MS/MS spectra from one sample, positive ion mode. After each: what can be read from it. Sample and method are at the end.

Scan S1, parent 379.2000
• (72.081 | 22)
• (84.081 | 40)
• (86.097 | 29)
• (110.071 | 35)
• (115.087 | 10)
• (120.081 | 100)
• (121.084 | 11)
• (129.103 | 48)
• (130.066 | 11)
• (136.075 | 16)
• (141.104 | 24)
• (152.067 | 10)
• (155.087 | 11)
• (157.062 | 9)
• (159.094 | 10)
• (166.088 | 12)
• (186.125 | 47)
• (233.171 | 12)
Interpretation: Tentative composition C18H27N4O5+. A better scan would help confirm this. Estimated probability 0.64. Elutes at 165 s.
Structure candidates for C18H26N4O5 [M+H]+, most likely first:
  Asn-Val-Phe, CC(C)C(NC(=O)C(N)CC(N)=O)C(=O)NC(Cc1ccccc1)C(=O)O: 35%
  not listed: 65%
Peaks:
  72.081 C4H10N+
  84.081 C5H10N+
  86.097 C5H12N+
  110.071 C5H8N3+
  115.087 C5H11N2O+
  120.081 C8H10N+
  129.103 C6H13N2O+
  130.066 C9H8N+
  141.104 C7H13N2O+
  152.067 C3H10N3O4+
  155.087 C12H11+
  157.062 C6H9N2O3+
  166.088 C9H12NO2+
  186.125 C8H16N3O2+

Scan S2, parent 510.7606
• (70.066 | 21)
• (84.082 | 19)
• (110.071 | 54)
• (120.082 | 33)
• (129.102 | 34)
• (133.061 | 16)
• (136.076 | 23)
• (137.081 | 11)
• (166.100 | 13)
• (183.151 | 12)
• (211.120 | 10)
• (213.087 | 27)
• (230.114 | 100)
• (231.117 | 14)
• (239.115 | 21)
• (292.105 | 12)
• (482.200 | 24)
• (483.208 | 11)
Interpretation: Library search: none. No confident formula. Low-mass fragments fit 120.082 C8H10N+, 84.082 C5H10N+, 70.066 C4H8N+. Often a marker: 120.082 (phenylalanine immonium), 84.082 (lysine or pipecolate immonium), 70.066 (proline immonium); isomers are possible. Elutes at 163 s.

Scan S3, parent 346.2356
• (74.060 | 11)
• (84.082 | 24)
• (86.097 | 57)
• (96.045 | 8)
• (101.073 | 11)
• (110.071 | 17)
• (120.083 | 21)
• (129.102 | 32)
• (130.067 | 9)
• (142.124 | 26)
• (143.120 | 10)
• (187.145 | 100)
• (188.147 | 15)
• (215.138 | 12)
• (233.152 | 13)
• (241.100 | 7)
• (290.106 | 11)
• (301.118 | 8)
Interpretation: C16H32N3O5+; most likely C16H31N3O5 as [M+H]+. No structure assigned. A better scan would help confirm this. Estimated probability 0.88. Elutes at 179 s.
Structure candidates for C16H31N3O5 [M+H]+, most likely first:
  Thr-Ile-Leu, CCC(C)C(NC(=O)C(N)C(C)O)C(=O)NC(CC(C)C)C(=O)O: 8%
  Thr-Ile-Ile, CCC(C)C(NC(=O)C(NC(=O)C(N)C(C)O)C(C)CC)C(=O)O: 6%
  Thr-Leu-Ile, CCC(C)C(NC(=O)C(CC(C)C)NC(=O)C(N)C(C)O)C(=O)O: 4%
  Thr-Leu-Leu, CC(C)CC(NC(=O)C(CC(C)C)NC(=O)C(N)C(C)O)C(=O)O: 4%
  not listed: 78%
Peaks:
  74.060 C3H8NO+
  84.082 C5H10N+
  86.097 C5H12N+
  96.045 C5H6NO+
  110.071 C5H8N3+
  129.102 C6H13N2O+
  142.124 C8H16NO+
  187.145 C9H19N2O2+
  233.152 C10H21N2O4+

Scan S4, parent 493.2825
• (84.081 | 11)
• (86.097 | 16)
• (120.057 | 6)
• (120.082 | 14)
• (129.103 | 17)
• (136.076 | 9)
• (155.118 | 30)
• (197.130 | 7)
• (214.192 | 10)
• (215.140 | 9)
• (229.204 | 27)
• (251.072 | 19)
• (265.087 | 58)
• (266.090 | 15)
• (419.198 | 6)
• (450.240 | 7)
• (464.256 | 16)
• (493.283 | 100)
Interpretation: C28H37N4O4+; most likely C28H36N4O4 as [M+H]+. No structure assigned. Estimated probability 0.87. Elutes at 177 s.
Structure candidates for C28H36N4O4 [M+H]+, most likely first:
  O=C1C2c3cc(ccc3OC2c2ccc(O)cc2)C2CC(O)=NCCCN1CCCCNCCCN2: 27%
  O=C1CC2NCCCNCCCCN(CCCN1)C(=O)C=Cc1ccc(O)c(c1)Oc1ccc2cc1: 15%
  O=C1CC2NCCCNCCCCN(CCCN1)C(=O)C1c3c(cccc32)OC1c1ccc(O)cc1: 14%
  not listed: 44%
Peaks:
  84.081 C5H10N+
  86.097 C5H12N+
  120.057 C6H6N3+
  120.082 C8H10N+
  129.103 C6H13N2O+
  136.076 C8H10NO+
  155.118 C8H15N2O+
  197.130 C10H17N2O2+
  214.192 C11H24N3O+
  215.140 C10H19N2O3+
  251.072 C16H11O3+
  265.087 C17H13O3+
  419.198 C25H27N2O4+ (loss of C3H10N2)
  450.240 C26H32N3O4+ (loss of C2H5N)
  464.256 C27H34N3O4+ (loss of CH3N)
  493.283 C28H37N4O4+ (precursor)

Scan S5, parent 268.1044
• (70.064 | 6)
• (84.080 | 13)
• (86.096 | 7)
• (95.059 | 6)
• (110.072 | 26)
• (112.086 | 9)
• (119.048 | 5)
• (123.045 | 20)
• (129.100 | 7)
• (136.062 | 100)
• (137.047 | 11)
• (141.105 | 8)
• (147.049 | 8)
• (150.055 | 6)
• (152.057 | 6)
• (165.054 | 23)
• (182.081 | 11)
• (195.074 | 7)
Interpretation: Tentative composition C10H14N5O4+. Estimated probability 0.61. Elutes at 23 s.
Peaks:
  84.080 C5H10N+
  110.072 C5H8N3+
  112.086 C5H10N3+
  123.045 C7H7O2+
  136.062 C5H6N5+
  137.047 C5H5N4O+
  150.055 C8H8NO2+
  152.057 C5H6N5O+

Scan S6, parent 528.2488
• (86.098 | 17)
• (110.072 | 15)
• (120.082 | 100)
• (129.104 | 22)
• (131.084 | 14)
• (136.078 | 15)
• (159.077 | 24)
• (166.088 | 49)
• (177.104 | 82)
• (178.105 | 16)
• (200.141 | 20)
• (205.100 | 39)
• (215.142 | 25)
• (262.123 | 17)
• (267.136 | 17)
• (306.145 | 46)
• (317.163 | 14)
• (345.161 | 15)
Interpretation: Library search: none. Candidate ion formulas, none certain: C28H35FN3O6+ (score 0.14, explains 96%). Low-mass fragments fit 129.104 C6H13N2O+, 120.082 C8H10N+, 86.098 C5H12N+. Often a marker: 120.082 (phenylalanine immonium), 86.098 (leucine or isoleucine immonium); isomers are possible. Elutes at 202 s.

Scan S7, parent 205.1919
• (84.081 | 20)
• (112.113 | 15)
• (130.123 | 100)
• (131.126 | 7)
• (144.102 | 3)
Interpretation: Tentatively 3-[4-(3-hydroxypropylamino)butylamino]propan-1-ol, OCCCNCCCCNCCCO (C10H24N2O2, [M+H]+). Estimated probability 0.68. Elutes at 15 s.
Structure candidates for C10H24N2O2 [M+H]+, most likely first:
  3-[4-(3-hydroxypropylamino)butylamino]propan-1-ol, OCCCNCCCCNCCCO: 68%
  not listed: 32%
Peaks:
  84.081 C5H10N+
  112.113 C7H14N+ (loss of C3H11NO2)
  130.123 C7H16NO+ (loss of C3H9NO)

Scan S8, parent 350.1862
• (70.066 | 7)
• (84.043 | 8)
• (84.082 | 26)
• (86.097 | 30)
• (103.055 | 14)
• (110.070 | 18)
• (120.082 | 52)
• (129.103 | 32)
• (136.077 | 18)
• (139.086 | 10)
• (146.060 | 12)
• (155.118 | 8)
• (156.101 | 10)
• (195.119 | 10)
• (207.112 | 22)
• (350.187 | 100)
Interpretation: Tentative composition C21H24N3O2+. Estimated probability 0.72. Elutes at 156 s.
Peaks:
  70.066 C4H8N+
  84.082 C5H10N+
  86.097 C5H12N+
  103.055 C8H7+
  120.082 C8H10N+
  129.103 C6H13N2O+
  136.077 C8H10NO+
  139.086 C7H11N2O+
  146.060 C9H8NO+
  155.118 C8H15N2O+
  195.119 C15H15+
  207.112 C11H15N2O2+
  350.187 C21H24N3O2+ (precursor)

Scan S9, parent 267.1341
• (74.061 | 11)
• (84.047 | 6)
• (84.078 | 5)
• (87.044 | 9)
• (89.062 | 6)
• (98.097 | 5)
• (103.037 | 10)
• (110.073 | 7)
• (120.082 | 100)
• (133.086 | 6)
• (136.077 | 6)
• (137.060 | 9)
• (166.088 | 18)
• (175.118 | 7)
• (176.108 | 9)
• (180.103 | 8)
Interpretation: [M+H]+ of C13H18N2O4; a weak lead is H-Thr-Phe-OH, CC(O)C(N)C(=O)NC(Cc1ccccc1)C(=O)O or something close to it. Estimated probability 0.68. Elutes at 54 s.
Structure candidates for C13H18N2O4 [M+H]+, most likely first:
  H-Thr-Phe-OH, CC(O)C(N)C(=O)NC(Cc1ccccc1)C(=O)O: 27%
  not listed: 73%
Peaks:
  74.061 C3H8NO+
  87.044 C4H7O2+
  98.097 C6H12N+
  120.082 C8H10N+
  133.086 C6H13O3+
  136.077 C8H10NO+
  137.060 C8H9O2+
  166.088 C9H12NO2+
  176.108 C11H14NO+ (loss of C2H5NO3)
  180.103 C10H14NO2+ (loss of C3H5NO2)

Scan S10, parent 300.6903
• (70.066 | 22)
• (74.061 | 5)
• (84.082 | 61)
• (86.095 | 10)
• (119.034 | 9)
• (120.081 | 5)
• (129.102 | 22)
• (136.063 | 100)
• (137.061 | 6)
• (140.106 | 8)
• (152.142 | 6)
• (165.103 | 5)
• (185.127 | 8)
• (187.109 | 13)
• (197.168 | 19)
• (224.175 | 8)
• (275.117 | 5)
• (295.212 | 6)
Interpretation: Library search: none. No confident formula. Low-mass fragments fit 84.082 C5H10N+, 70.066 C4H8N+. Often a marker: 84.082 (lysine or pipecolate immonium), 70.066 (proline immonium); isomers are possible. Elutes at 65 s.

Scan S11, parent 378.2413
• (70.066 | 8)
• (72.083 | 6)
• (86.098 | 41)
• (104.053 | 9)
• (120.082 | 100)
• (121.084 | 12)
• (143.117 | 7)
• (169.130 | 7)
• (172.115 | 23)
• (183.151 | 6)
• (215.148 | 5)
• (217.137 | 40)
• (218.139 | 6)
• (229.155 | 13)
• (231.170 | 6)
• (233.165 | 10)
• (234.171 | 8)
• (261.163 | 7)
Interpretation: C20H32N3O4+; most likely C20H31N3O4 as [M+H]+. No structure assigned. Estimated probability 0.71. Elutes at 201 s.
Structure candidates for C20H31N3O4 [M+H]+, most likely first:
  Ile-Phe-Val, CCC(C)C(N)C(=O)NC(Cc1ccccc1)C(=O)NC(C(=O)O)C(C)C: 6%
  Leu-Phe-Val, CC(C)CC(N)C(=O)NC(Cc1ccccc1)C(=O)NC(C(=O)O)C(C)C: 5%
  not listed: 89%
Peaks:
  70.066 C4H8N+
  86.098 C5H12N+
  120.082 C8H10N+
  183.151 C10H19N2O+
  229.155 C11H21N2O3+
  231.170 C11H23N2O3+
  233.165 C14H21N2O+
  234.171 C11H24NO4+
  261.163 C15H21N2O2+

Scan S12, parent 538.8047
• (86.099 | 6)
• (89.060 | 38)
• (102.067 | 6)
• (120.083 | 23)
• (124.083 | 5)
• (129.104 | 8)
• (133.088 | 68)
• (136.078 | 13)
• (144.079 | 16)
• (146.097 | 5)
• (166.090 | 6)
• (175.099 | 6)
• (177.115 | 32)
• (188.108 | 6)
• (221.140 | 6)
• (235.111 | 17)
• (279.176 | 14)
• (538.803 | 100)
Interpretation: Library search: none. No confident formula. Low-mass fragments fit 129.104 C6H13N2O+, 89.060 C4H9O2+. Often a marker: 89.060 (polyethylene glycol unit); isomers are possible. Elutes at 239 s.

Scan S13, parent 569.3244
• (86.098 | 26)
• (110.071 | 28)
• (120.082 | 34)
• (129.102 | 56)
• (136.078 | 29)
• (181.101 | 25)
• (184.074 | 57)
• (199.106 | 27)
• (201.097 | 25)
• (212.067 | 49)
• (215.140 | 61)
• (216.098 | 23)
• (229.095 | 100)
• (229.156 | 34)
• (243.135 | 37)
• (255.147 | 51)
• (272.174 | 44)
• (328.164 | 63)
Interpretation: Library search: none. No confident formula. Low-mass fragments fit 120.082 C8H10N+, 86.098 C5H12N+. Often a marker: 120.082 (phenylalanine immonium); isomers are possible. Elutes at 185 s.

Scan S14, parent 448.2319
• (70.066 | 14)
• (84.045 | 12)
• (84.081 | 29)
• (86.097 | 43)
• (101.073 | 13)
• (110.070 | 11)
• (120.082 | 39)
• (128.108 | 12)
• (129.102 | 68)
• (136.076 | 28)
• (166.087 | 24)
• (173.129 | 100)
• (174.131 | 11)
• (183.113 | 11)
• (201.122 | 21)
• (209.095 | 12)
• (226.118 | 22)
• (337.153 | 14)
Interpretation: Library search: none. No confident formula. Low-mass fragments fit 120.082 C8H10N+, 86.097 C5H12N+, 84.081 C5H10N+, 84.045 C4H6NO+, 70.066 C4H8N+. Often a marker: 120.082 (phenylalanine immonium), 86.097 (leucine or isoleucine immonium), 84.081 (lysine or pipecolate immonium); isomers are possible. Elutes at 166 s.

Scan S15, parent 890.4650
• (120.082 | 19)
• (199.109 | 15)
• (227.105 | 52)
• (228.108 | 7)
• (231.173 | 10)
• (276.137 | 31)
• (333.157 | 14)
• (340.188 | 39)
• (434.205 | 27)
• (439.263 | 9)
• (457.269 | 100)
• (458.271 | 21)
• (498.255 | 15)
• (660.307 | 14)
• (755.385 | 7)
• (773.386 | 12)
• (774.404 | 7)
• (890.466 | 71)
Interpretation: C41H64N9O13+; most likely C41H63N9O13 as [M+H]+. No structure assigned. Estimated probability 0.81. Elutes at 206 s.
Peaks:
  120.082 C8H10N+
  199.109 C9H15N2O3+
  231.173 C11H23N2O3+
  890.466 C41H64N9O13+ (precursor)

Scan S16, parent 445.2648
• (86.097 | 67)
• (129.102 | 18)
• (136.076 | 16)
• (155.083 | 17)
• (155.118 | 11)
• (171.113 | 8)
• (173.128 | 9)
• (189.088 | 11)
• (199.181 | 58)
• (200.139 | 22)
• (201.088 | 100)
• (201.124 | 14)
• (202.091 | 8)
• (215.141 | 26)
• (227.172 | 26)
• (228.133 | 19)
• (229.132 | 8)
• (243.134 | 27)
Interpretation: Tentative composition C20H37N4O7+. Estimated probability 0.56. Elutes at 151 s.
Peaks:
  86.097 C5H12N+
  129.102 C6H13N2O+
  136.076 C8H10NO+
  155.083 C7H11N2O2+
  155.118 C8H15N2O+
  171.113 C8H15N2O2+
  173.128 C8H17N2O2+
  189.088 C7H13N2O4+
  199.181 C11H23N2O+
  200.139 C9H18N3O2+
  201.088 C8H13N2O4+
  201.124 C9H17N2O3+
  215.141 C10H19N2O3+
  243.134 C11H19N2O4+

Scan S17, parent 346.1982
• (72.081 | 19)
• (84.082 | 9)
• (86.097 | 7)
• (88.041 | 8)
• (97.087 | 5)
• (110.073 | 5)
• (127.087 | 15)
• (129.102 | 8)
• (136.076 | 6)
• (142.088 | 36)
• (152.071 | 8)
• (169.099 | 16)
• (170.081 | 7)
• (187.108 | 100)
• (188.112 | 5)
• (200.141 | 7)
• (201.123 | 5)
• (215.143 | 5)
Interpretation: [M+H]+ of C15H27N3O6; a weak lead is Asp-Val-Leu, CC(C)CC(NC(=O)C(NC(=O)C(N)CC(=O)O)C(C)C)C(=O)O or something close to it. Estimated probability 0.50. Elutes at 135 s.
Structure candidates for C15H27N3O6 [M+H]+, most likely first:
  Asp-Val-Leu, CC(C)CC(NC(=O)C(NC(=O)C(N)CC(=O)O)C(C)C)C(=O)O: 17%
  Asp-Val-Ile, CCC(C)C(NC(=O)C(NC(=O)C(N)CC(=O)O)C(C)C)C(=O)O: 8%
  not listed: 75%
Peaks:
  72.081 C4H10N+
  84.082 C5H10N+
  86.097 C5H12N+
  88.041 C3H6NO2+
  110.073 C5H8N3+
  127.087 C6H11N2O+
  129.102 C6H13N2O+
  136.076 C8H10NO+
  142.088 C7H12NO2+
  152.071 C8H10NO2+
  169.099 C8H13N2O2+
  170.081 C8H12NO3+
  187.108 C8H15N2O3+
  200.141 C9H18N3O2+
  201.123 C9H17N2O3+

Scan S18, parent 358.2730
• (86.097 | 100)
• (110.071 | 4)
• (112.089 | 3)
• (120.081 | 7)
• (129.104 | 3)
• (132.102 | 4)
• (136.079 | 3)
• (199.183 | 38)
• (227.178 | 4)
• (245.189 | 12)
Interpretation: C18H36N3O4+; most likely C18H35N3O4 as [M+H]+. No structure assigned. Estimated probability 0.96. Elutes at 204 s.
Structure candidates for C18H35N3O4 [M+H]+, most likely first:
  Leu-leu-leu, CC(C)CC(N)C(=O)NC(CC(C)C)C(=O)NC(CC(C)C)C(=O)O: 15%
  Ile-Ile-Ile, CCC(C)C(N)C(=O)NC(C(=O)NC(C(=O)O)C(C)CC)C(C)CC: 4%
  not listed: 81%
Peaks:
  86.097 C5H12N+
  110.071 C5H8N3+
  120.081 C8H10N+
  132.102 C6H14NO2+
  199.183 C11H23N2O+

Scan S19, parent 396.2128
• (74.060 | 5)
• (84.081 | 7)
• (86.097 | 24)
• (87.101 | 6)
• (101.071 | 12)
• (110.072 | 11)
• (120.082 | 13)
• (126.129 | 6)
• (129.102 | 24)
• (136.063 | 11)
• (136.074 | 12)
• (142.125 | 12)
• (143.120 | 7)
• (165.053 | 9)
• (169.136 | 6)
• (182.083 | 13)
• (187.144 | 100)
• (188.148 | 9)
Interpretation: C19H30N3O6+; most likely C19H29N3O6 as [M+H]+. No structure assigned. Likely class: Polypeptides. Estimated probability 0.96. Elutes at 144 s.
Structure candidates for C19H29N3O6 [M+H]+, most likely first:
  Thr-Leu-Tyr, CC(C)CC(NC(=O)C(N)C(C)O)C(=O)NC(Cc1ccc(O)cc1)C(=O)O: 27%
  Thr-Ile-Tyr, CCC(C)C(NC(=O)C(N)C(C)O)C(=O)NC(Cc1ccc(O)cc1)C(=O)O: 11%
  not listed: 62%
Peaks:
  74.060 C3H8NO+
  84.081 C5H10N+
  86.097 C5H12N+
  101.071 C4H9N2O+
  110.072 C5H8N3+
  120.082 C8H10N+
  126.129 C8H16N+
  129.102 C6H13N2O+
  143.120 C7H15N2O+
  169.136 C9H17N2O+
  182.083 C9H12NO3+
  187.144 C9H19N2O2+

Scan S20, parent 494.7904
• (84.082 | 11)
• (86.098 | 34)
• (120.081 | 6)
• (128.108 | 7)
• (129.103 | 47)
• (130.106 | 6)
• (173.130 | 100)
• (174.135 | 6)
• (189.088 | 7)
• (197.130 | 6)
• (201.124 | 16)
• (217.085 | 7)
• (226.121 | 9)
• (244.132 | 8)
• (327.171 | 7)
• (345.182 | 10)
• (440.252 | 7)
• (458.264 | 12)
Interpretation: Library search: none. No confident formula. Low-mass fragments fit 120.081 C8H10N+, 86.098 C5H12N+, 84.082 C5H10N+. Often a marker: 86.098 (leucine or isoleucine immonium); isomers are possible. Elutes at 196 s.

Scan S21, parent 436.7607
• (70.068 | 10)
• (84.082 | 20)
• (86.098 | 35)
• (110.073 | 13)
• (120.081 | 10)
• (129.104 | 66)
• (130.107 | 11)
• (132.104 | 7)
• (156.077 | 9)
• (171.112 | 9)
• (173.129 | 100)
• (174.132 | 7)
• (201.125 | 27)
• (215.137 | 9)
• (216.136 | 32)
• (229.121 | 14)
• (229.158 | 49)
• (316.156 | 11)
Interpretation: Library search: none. No confident formula. Low-mass fragments fit 129.104 C6H13N2O+, 120.081 C8H10N+, 86.098 C5H12N+, 84.082 C5H10N+. Often a marker: 86.098 (leucine or isoleucine immonium), 84.082 (lysine or pipecolate immonium); isomers are possible. Elutes at 195 s.

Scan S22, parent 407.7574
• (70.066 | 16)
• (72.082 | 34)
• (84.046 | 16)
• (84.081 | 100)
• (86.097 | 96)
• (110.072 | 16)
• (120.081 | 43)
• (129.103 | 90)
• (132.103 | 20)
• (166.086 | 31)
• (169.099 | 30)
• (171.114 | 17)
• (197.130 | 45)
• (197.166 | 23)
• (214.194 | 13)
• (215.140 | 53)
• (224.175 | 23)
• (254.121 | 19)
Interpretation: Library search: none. No confident formula. Low-mass fragments fit 120.081 C8H10N+, 86.097 C5H12N+, 84.081 C5H10N+, 84.046 C4H6NO+, 72.082 C4H10N+, 70.066 C4H8N+. Often a marker: 120.081 (phenylalanine immonium), 86.097 (leucine or isoleucine immonium), 84.081 (lysine or pipecolate immonium); isomers are possible. Elutes at 184 s.

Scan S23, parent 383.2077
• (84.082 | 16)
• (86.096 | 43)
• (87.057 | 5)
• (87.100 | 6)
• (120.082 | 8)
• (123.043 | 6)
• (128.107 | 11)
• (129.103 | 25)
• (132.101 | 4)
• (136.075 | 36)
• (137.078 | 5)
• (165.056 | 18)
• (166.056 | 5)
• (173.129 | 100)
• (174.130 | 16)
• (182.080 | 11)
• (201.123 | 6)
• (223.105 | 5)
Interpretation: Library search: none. No confident formula. Low-mass fragments fit 120.082 C8H10N+, 86.096 C5H12N+, 84.082 C5H10N+. Often a marker: 86.096 (leucine or isoleucine immonium), 84.082 (lysine or pipecolate immonium); isomers are possible. Elutes at 146 s.

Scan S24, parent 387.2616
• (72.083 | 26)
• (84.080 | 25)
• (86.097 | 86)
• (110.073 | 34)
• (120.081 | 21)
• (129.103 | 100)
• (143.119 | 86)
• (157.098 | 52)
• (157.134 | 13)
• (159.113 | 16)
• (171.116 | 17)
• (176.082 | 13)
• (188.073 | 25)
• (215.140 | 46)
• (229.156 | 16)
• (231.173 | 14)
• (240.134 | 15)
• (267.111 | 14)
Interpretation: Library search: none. No confident formula. Low-mass fragments fit 86.097 C5H12N+, 84.080 C5H10N+. Often a marker: 86.097 (leucine or isoleucine immonium), 84.080 (lysine or pipecolate immonium); isomers are possible. Elutes at 174 s.

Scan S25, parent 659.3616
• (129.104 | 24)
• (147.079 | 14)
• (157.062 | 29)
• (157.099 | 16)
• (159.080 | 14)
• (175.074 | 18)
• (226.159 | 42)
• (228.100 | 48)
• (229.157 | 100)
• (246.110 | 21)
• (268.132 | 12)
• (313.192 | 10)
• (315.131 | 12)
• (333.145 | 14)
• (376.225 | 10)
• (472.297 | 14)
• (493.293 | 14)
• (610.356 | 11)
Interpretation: Tentative composition C29H51N6O11+. This spectrum alone may not be enough to confirm it. Estimated probability 0.70. Elutes at 213 s.
Peaks:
  129.104 C6H13N2O+
  157.062 C6H9N2O3+
  157.099 C7H13N2O2+
  159.080 C11H11O+
  175.074 C7H7N6+
  226.159 C16H20N+
  228.100 C9H14N3O4+
  229.157 C11H21N2O3+
  246.110 C9H16N3O5+
  313.192 C19H25N2O2+
  376.225 C20H30N3O4+

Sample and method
Organism or sample type: Homo sapiens
Acquired on: maXis
Preparation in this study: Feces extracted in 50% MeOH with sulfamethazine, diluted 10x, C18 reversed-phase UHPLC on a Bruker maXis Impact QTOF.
Run details: clinical group: HIV infection with opioid and methamphetamine addiction; treatment: with buffer; material: feces; extract: 50% methanol; method: C18 RP-UHPLC, Bruker maXis Impact
Title: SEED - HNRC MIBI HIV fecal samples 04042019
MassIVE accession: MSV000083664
